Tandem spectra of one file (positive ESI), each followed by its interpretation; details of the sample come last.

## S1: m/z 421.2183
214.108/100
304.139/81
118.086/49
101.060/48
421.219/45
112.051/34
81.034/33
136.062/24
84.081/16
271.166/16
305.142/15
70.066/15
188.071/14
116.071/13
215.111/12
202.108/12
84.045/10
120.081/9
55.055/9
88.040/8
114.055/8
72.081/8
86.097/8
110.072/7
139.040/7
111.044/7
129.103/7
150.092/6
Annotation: Fragments with one fitting formula: 150.092 C9H12NO+, 139.040 C7H7O3+, 136.062 C5H6N5+, 129.103 C6H13N2O+, 120.081 C8H10N+, 118.086 C5H12NO2+, 116.071 C5H10NO2+, 114.055 C5H8NO2+, 112.051 C4H6N3O+, 111.044 C6H7O2+, 110.072 C5H8N3+, 101.060 C5H9O2+, 88.040 C3H6NO2+, 86.097 C5H12N+, 84.081 C5H10N+, 84.045 C4H6NO+, 81.034 C5H5O+, 72.081 C4H10N+, 70.066 C4H8N+, 55.055 C4H7+. Commonly read as 136.062 (protonated adenine), 84.081 (lysine or pipecolate immonium), though other structures fit. Observed at 1.1 min.

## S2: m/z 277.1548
277.155/100 (C15H21N2O3+ precursor)
114.055/39 (C5H8NO2+ (loss of C10H13NO))
70.065/25 (C4H8N+)
80.050/22 (C5H6N+ (loss of C10H15NO3))
116.071/21 (C5H10NO2+ (loss of C10H11NO))
81.034/9 (C5H5O+ (loss of C10H16N2O2))
83.049/6 (C5H7O+ (loss of C10H14N2O2))
84.081/5 (C5H10N+ (loss of C10H11NO3))
152.107/4 (C9H14NO+ (loss of C6H7NO2))
260.092/4
84.045/4 (C4H6NO+ (loss of C11H15NO2))
86.096/3 (C5H12N+ (loss of C10H9NO3))
232.097/3 (C13H14NO3+ (loss of C2H7N))
149.023/3 (C8H5O3+ (loss of C7H16N2))
148.061/3
55.055/3 (C4H7+)
101.060/3 (C5H9O2+ (loss of C10H12N2O))
130.050/3 (C5H8NO3+ (loss of C10H13N))
183.113/2 (C9H15N2O2+ (loss of C6H6O))
198.113/2 (C10H16NO3+ (loss of C5H5N))
120.081/2 (C8H10N+ (loss of C7H11NO3))
115.059/2
136.076/2 (C8H10NO+ (loss of C7H11NO2))
231.113/2 (C13H15N2O2+ (loss of C2H6O))
260.054/2
111.044/2 (C6H7O2+ (loss of C9H14N2O))
110.071/2
260.128/2 (C15H18NO3+ (loss of NH3))
Annotation: [M]+ of C15H21N2O3; best candidate, uncertain: O=C(O)C1CCCN1C(=O)CCCC[n+]1ccccc1. Likely class: Carboxylic acids and derivatives. This scan alone may not settle the call. Observed at 1.0 min.
Chance of each structure for C15H21N2O3 [M]+: O=C(O)C1CCCN1C(=O)CCCC[n+]1ccccc1, p=0.64 | not listed, p=0.36

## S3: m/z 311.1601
311.160/100 (C15H23N2O5+ precursor)
211.108/66 (C10H15N2O3+ (loss of C5H8O2))
111.055/47 (C5H7N2O+)
101.060/30 (C5H9O2+)
55.055/10 (C4H7+)
212.112/7
118.086/7 (C5H12NO2+ (loss of C10H11NO3))
70.065/6 (C4H8N+)
195.066/5 (C10H11O4+ (loss of C5H12N2O))
193.098/4 (C10H13N2O2+ (loss of C5H10O3))
83.049/4 (C5H7O+)
84.081/3 (C5H10N+)
112.059/3
Annotation: Tentative composition C15H23N2O5+. This scan alone may not settle the call. Observed at 1.0 min.

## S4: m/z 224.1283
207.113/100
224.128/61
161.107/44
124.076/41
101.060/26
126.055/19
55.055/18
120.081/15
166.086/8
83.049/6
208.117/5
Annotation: Composition C12H18NO3+; not identified further. Observed at 1.0 min.

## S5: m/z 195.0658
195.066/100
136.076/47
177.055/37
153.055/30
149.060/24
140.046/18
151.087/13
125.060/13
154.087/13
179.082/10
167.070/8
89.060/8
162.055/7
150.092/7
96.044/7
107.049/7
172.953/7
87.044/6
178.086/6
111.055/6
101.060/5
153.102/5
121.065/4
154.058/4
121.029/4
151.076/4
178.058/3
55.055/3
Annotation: C10H11O4+; most likely C10H10O4 as [M+H]+. No structure assigned. Observed at 1.0 min.

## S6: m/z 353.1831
353.183/100 (C16H25N4O5+ precursor)
237.124/13 (C12H17N2O3+ (loss of C4H8N2O2))
253.130/9 (C11H17N4O3+ (loss of C5H8O2))
120.081/8 (C8H10N+)
84.081/7 (C5H10N+)
70.065/5 (C4H8N+)
72.081/4 (C4H10N+)
207.149/3 (C12H19N2O+ (loss of C4H6N2O4))
222.124/3 (C11H16N3O2+ (loss of C5H9NO3))
84.044/3 (C4H6NO+)
136.076/3 (C8H10NO+)
101.060/3 (C5H9O2+)
121.085/3
116.071/2 (C5H10NO2+)
208.061/2 (C10H10NO4+ (loss of C6H15N3O))
110.072/2 (C5H8N3+)
81.034/2 (C5H5O+)
191.118/2 (C11H15N2O+ (loss of C5H10N2O4))
122.072/2 (C6H8N3+)
118.086/2 (C5H12NO2+)
139.039/2 (C7H7O3+)
219.150/2 (C13H19N2O+ (loss of C3H6N2O4))
86.097/2 (C5H12N+)
177.103/2 (C10H13N2O+ (loss of C6H12N2O4))
86.060/2 (C4H8NO+)
144.103/1 (C7H14NO2+)
124.076/1 (C7H10NO+)
150.067/1 (C7H8N3O+)
Annotation: Tentative composition C16H25N4O5+. Another ion of the same compound would help confirm this. Observed at 1.1 min.

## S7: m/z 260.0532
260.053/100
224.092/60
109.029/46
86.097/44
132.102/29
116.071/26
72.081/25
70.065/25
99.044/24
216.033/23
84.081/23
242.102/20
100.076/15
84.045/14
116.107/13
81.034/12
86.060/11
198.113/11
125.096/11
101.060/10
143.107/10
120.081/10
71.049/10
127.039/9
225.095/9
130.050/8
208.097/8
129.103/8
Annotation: Tentative composition C11H11NNaO5+. Another ion of the same compound would help confirm this. Observed at 1.0 min.

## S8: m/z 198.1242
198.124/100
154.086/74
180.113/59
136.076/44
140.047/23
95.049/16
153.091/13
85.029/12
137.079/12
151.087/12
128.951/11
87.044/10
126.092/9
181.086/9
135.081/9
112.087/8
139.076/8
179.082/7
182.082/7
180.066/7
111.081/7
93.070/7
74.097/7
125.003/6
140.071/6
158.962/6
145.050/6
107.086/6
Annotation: Tentative formulas, best first: C9H16N3O2+ 0.77. The first would be C9H15N3O2 as [M+H]+. Assuming C9H16N3O2+: main product ions: 180.113 C9H14N3O+, 154.086 C8H12NO2+, 151.087 C8H11N2O+, 140.071 C7H10NO2+, 139.076 C8H11O2+, 136.076 C8H10NO+, 126.092 C7H12NO+, 112.087 C5H10N3+, 111.081 C7H11O+, 107.086 C8H11+, 95.049 C6H7O+, 93.070 C7H9+, 87.044 C4H7O2+, 85.029 C4H5O2+, 74.097 C4H12N+. Neutral losses: H2O to 180.113. Observed at 1.0 min.
